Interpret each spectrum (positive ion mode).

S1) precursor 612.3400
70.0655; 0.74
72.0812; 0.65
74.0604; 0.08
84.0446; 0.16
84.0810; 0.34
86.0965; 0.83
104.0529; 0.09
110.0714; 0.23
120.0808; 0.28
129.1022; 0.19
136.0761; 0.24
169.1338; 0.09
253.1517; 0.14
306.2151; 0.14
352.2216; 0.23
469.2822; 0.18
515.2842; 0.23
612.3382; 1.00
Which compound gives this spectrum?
[M+Na]+ of C30H47N5O7; a weak lead is CC(C)CC(N)C(=O)NC(C(=O)NC(C(=O)NC(Cc1ccc(O)cc1)C(=O)N1CCCC1C(=O)O)C(C)C)C(C)C or something close to it. This ion alone may not settle the call. RT = 3.0 min.
Peak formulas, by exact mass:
- 612.3382 = precursor
- 515.2842 = C25H40N4NaO6+ (C5H7NO lost)
- 352.2216 = C16H31N3NaO4+
- 169.1338 = C9H17N2O+
- 136.0761 = C8H10NO+
- 129.1022 = C6H13N2O+
- 120.0808 = C8H10N+
- 110.0714 = C5H8N3+
- 86.0965 = C5H12N+
- 84.0810 = C5H10N+
- 84.0446 = C4H6NO+
- 74.0604 = C3H8NO+
- 72.0812 = C4H10N+
- 70.0655 = C4H8N+

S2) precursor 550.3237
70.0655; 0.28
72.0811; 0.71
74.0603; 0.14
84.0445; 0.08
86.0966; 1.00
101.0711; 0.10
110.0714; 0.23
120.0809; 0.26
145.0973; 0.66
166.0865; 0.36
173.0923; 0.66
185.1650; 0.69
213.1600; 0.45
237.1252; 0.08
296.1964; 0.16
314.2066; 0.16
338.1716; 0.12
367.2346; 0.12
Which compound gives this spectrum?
C27H44N5O7+; most likely C27H43N5O7 as [M+H]+. No structure assigned. Likely class: Carboxylic acids and derivatives. RT = 3.0 min.
Peak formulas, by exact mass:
- 367.2346 = C18H31N4O4+ (C9H13NO3 lost)
- 338.1716 = C16H24N3O5+
- 314.2066 = C15H28N3O4+
- 296.1964 = C15H26N3O3+
- 213.1600 = C11H21N2O2+
- 185.1650 = C10H21N2O+
- 173.0923 = C7H13N2O3+
- 166.0865 = C9H12NO2+
- 145.0973 = C6H13N2O2+
- 120.0809 = C8H10N+
- 110.0714 = C5H8N3+
- 101.0711 = C4H9N2O+
- 86.0966 = C5H12N+
- 84.0445 = C4H6NO+
- 74.0603 = C3H8NO+
- 72.0811 = C4H10N+
- 70.0655 = C4H8N+

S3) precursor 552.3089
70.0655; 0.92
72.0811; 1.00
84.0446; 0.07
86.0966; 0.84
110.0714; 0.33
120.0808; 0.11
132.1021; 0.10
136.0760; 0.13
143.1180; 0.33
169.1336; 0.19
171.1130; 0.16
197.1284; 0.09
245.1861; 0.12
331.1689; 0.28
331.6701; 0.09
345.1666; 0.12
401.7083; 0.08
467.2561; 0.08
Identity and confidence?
Small ions: 143.1180 C7H15N2O+, 136.0760 C8H10NO+, 132.1021 C6H14NO2+, 120.0808 C8H10N+, 110.0714 C5H8N3+, 86.0966 C5H12N+, 84.0446 C4H6NO+, 72.0811 C4H10N+, 70.0655 C4H8N+. Commonly read as 110.0714 (histidine immonium), 86.0966 (leucine or isoleucine immonium), 70.0655 (proline immonium), though other structures fit. RT = 3.0 min

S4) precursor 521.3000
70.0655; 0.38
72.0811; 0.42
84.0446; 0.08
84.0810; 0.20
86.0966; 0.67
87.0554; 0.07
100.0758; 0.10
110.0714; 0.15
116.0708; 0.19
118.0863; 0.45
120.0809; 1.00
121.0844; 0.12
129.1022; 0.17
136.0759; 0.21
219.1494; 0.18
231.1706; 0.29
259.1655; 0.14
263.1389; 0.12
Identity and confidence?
C26H41N4O7+; most likely C26H40N4O7 as [M+H]+. No structure assigned. A better scan would help confirm this. RT = 3.1 min.
Peak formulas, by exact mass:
- 263.1389 = C14H19N2O3+
- 259.1655 = C12H23N2O4+
- 231.1706 = C11H23N2O3+
- 219.1494 = C13H19N2O+
- 136.0759 = C8H10NO+
- 129.1022 = C6H13N2O+
- 120.0809 = C8H10N+
- 118.0863 = C5H12NO2+
- 116.0708 = C5H10NO2+
- 110.0714 = C5H8N3+
- 100.0758 = C5H10NO+
- 87.0554 = C3H7N2O+
- 86.0966 = C5H12N+
- 84.0810 = C5H10N+
- 84.0446 = C4H6NO+
- 72.0811 = C4H10N+
- 70.0655 = C4H8N+

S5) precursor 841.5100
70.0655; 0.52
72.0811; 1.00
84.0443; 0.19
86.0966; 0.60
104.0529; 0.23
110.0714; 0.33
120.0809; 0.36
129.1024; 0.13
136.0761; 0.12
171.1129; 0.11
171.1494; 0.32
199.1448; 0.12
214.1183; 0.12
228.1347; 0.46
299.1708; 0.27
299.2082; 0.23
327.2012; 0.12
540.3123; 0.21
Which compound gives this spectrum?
Small ions: 136.0761 C8H10NO+, 129.1024 C6H13N2O+, 120.0809 C8H10N+, 110.0714 C5H8N3+, 86.0966 C5H12N+, 84.0443 C4H6NO+, 72.0811 C4H10N+, 70.0655 C4H8N+. Commonly read as 120.0809 (phenylalanine immonium), 110.0714 (histidine immonium), 86.0966 (leucine or isoleucine immonium), though other structures fit. RT = 3.1 min

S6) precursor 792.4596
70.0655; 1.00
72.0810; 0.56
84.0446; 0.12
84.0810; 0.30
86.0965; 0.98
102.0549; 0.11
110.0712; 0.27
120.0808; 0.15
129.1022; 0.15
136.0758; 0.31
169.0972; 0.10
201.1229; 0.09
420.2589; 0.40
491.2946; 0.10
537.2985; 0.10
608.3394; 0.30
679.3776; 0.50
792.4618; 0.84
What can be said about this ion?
Small ions: 136.0758 C8H10NO+, 120.0808 C8H10N+, 110.0712 C5H8N3+, 102.0549 C4H8NO2+, 86.0965 C5H12N+, 84.0810 C5H10N+, 84.0446 C4H6NO+, 72.0810 C4H10N+, 70.0655 C4H8N+. Commonly read as 136.0758 (tyrosine immonium), 120.0808 (phenylalanine immonium), 110.0712 (histidine immonium), though other structures fit. RT = 3.1 min

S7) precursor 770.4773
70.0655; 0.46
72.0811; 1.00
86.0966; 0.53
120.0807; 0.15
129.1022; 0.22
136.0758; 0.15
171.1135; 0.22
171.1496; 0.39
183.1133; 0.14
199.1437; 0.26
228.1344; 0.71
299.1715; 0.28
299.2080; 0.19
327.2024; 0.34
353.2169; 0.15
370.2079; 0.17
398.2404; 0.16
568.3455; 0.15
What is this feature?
Small ions: 171.1496 C9H19N2O+, 136.0758 C8H10NO+, 120.0807 C8H10N+, 86.0966 C5H12N+, 72.0811 C4H10N+, 70.0655 C4H8N+. Commonly read as 136.0758 (tyrosine immonium), 120.0807 (phenylalanine immonium), 86.0966 (leucine or isoleucine immonium), though other structures fit. RT = 3.1 min

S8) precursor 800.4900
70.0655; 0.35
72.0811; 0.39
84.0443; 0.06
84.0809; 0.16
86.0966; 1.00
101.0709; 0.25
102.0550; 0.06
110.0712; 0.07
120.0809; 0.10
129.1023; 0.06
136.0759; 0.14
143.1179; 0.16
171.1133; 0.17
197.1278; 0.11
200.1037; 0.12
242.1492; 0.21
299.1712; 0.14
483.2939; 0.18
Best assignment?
Small ions: 136.0759 C8H10NO+, 120.0809 C8H10N+, 110.0712 C5H8N3+, 102.0550 C4H8NO2+, 101.0709 C4H9N2O+, 86.0966 C5H12N+, 84.0809 C5H10N+, 84.0443 C4H6NO+, 72.0811 C4H10N+, 70.0655 C4H8N+. Commonly read as 86.0966 (leucine or isoleucine immonium), 84.0809 (lysine or pipecolate immonium), 70.0655 (proline immonium), though other structures fit. RT = 3.1 min

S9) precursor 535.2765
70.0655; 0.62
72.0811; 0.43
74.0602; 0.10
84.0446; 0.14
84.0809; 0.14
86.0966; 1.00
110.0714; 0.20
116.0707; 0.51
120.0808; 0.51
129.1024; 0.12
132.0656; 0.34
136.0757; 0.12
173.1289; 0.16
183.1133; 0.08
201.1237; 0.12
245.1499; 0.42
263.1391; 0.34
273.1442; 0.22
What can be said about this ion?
Small ions: 132.0656 C5H10NO3+, 129.1024 C6H13N2O+, 120.0808 C8H10N+, 116.0707 C5H10NO2+, 110.0714 C5H8N3+, 86.0966 C5H12N+, 84.0809 C5H10N+, 84.0446 C4H6NO+, 74.0602 C3H8NO+, 72.0811 C4H10N+, 70.0655 C4H8N+. Commonly read as 120.0808 (phenylalanine immonium), 110.0714 (histidine immonium), 86.0966 (leucine or isoleucine immonium), though other structures fit. Formula candidates: C26H39N4O8+ (score 0.11, explains 100%). RT = 3.1 min

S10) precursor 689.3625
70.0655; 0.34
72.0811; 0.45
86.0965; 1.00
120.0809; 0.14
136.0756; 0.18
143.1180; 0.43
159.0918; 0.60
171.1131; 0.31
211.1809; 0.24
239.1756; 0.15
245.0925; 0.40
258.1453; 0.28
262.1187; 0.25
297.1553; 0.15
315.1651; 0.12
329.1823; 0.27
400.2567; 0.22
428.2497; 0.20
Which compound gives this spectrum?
Ion formula probably C32H49N8O9+. RT = 3.1 min.
Peak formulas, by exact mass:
- 428.2497 = C19H34N5O6+
- 400.2567 = C18H34N5O5+
- 262.1187 = C13H16N3O3+
- 245.0925 = C13H13N2O3+
- 239.1756 = C13H23N2O2+
- 211.1809 = C12H23N2O+
- 171.1131 = C8H15N2O2+
- 159.0918 = C10H11N2+
- 143.1180 = C7H15N2O+
- 136.0756 = C8H10NO+
- 120.0809 = C8H10N+
- 86.0965 = C5H12N+
- 72.0811 = C4H10N+
- 70.0655 = C4H8N+

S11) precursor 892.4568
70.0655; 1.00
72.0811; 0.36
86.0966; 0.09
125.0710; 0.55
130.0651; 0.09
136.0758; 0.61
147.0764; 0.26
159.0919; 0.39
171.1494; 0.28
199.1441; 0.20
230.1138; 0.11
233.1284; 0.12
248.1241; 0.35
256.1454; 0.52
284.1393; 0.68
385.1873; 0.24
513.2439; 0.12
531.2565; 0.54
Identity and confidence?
[M+H]+ of C44H61N9O11; probably CC(C)C(N)C(=O)NC(C(=O)NC(Cc1ccc(O)cc1)C(=O)N1CCCC1C(=O)NC(Cc1c[nH]c2ccccc12)C(=O)NC(C(=O)NC(CCC(N)=O)C(=O)O)C(C)O)C(C)C or a near isomer. Likely class: Polypeptides. RT = 3.1 min.
Candidates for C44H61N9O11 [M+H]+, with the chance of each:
- 0.77 CC(C)C(N)C(=O)NC(C(=O)NC(Cc1ccc(O)cc1)C(=O)N1CCCC1C(=O)NC(Cc1c[nH]c2ccccc12)C(=O)NC(C(=O)NC(CCC(N)=O)C(=O)O)C(C)O)C(C)C
- 0.23 none of these
Peak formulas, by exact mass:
- 284.1393 = C16H18N3O2+
- 256.1454 = C15H18N3O+
- 248.1241 = C9H18N3O5+
- 233.1284 = C13H17N2O2+
- 230.1138 = C9H16N3O4+
- 199.1441 = C10H19N2O2+
- 171.1494 = C9H19N2O+
- 159.0919 = C10H11N2+
- 147.0764 = C5H11N2O3+
- 136.0758 = C8H10NO+
- 130.0651 = C9H8N+
- 125.0710 = C6H9N2O+
- 86.0966 = C5H12N+
- 72.0811 = C4H10N+
- 70.0655 = C4H8N+

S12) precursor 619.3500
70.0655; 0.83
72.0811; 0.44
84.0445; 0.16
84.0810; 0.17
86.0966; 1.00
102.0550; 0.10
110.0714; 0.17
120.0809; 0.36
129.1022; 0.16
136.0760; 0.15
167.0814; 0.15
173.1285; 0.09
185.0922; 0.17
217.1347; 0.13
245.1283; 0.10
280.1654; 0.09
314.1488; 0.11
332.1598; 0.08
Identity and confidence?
Small ions: 136.0760 C8H10NO+, 120.0809 C8H10N+, 110.0714 C5H8N3+, 102.0550 C4H8NO2+, 86.0966 C5H12N+, 84.0810 C5H10N+, 84.0445 C4H6NO+, 72.0811 C4H10N+, 70.0655 C4H8N+. Commonly read as 120.0809 (phenylalanine immonium), 110.0714 (histidine immonium), 86.0966 (leucine or isoleucine immonium), though other structures fit. RT = 3.1 min

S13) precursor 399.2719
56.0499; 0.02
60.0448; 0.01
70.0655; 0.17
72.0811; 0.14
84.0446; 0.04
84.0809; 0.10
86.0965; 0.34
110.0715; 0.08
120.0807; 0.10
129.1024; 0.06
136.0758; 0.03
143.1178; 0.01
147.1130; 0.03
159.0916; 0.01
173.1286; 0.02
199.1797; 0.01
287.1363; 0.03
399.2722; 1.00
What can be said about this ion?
Small ions: 147.1130 C6H15N2O2+, 129.1024 C6H13N2O+, 120.0807 C8H10N+, 86.0965 C5H12N+, 84.0809 C5H10N+, 84.0446 C4H6NO+, 72.0811 C4H10N+, 70.0655 C4H8N+. Commonly read as 120.0807 (phenylalanine immonium), 86.0965 (leucine or isoleucine immonium), 84.0809 (lysine or pipecolate immonium), though other structures fit. Formula candidates: C18H35N6O4+ (score 0.25, explains 96%). RT = 3.1 min

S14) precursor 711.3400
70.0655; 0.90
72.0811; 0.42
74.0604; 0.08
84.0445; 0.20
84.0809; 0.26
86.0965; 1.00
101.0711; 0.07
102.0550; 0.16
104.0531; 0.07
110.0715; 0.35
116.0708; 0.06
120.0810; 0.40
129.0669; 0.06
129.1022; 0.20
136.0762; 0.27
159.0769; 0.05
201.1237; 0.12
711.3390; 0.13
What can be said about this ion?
Small ions: 159.0769 C6H11N2O3+, 136.0762 C8H10NO+, 120.0810 C8H10N+, 116.0708 C5H10NO2+, 102.0550 C4H8NO2+, 101.0711 C4H9N2O+, 86.0965 C5H12N+, 84.0809 C5H10N+, 84.0445 C4H6NO+, 74.0604 C3H8NO+, 72.0811 C4H10N+, 70.0655 C4H8N+. Commonly read as 136.0762 (tyrosine immonium), 120.0810 (phenylalanine immonium), 86.0965 (leucine or isoleucine immonium), though other structures fit. Formula candidates: C28H51N6O15+ (score 0.31, explains 94%). RT = 3.2 min

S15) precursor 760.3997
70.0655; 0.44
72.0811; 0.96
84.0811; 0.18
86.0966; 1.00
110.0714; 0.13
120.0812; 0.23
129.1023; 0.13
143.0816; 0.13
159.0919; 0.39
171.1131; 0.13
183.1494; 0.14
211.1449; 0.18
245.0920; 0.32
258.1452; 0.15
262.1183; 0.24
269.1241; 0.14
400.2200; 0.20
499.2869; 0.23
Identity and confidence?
C35H54N9O10+; most likely C35H53N9O10 as [M+H]+. No structure assigned. Likely class: Polypeptides. RT = 3.2 min.
Peak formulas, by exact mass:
- 262.1183 = C13H16N3O3+
- 245.0920 = C13H13N2O3+
- 211.1449 = C11H19N2O2+
- 183.1494 = C10H19N2O+
- 171.1131 = C8H15N2O2+
- 159.0919 = C10H11N2+
- 143.0816 = C6H11N2O2+
- 129.1023 = C6H13N2O+
- 120.0812 = C8H10N+
- 110.0714 = C5H8N3+
- 86.0966 = C5H12N+
- 84.0811 = C5H10N+
- 72.0811 = C4H10N+
- 70.0655 = C4H8N+

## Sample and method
Organism: Mus musculus
Instrument: Q Exactive
Method: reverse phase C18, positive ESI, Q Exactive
Extract: methanol-water (1:1)
Title: ABX 3D Mouse Plates 1-16
Tags: 3DMouse
MassIVE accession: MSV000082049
